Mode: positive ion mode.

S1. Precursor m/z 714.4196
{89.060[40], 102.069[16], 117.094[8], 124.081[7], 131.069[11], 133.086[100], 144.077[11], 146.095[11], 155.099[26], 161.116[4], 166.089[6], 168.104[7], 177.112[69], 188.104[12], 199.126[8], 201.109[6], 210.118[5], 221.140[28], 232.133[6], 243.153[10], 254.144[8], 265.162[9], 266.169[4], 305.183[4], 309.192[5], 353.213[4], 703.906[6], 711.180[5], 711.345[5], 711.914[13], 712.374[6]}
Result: Tentative composition C36H56N7O8+. This ion alone may not settle the call. It comes off at 4.3 min.
Peaks:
146.095 C10H12N+
201.109 C6H13N6O2+
210.118 C5H16N5O4+
243.153 C9H19N6O2+
254.144 C7H20N5O5+

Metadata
Organism: Homo sapiens
Acquired on: maXis
Preparation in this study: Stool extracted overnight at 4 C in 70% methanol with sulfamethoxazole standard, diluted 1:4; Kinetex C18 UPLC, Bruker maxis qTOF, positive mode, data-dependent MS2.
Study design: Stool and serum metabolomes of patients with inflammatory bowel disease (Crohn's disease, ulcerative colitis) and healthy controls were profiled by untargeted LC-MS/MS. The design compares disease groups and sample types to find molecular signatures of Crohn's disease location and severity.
Clinical group: Crohn's disease
Material: feces
Title: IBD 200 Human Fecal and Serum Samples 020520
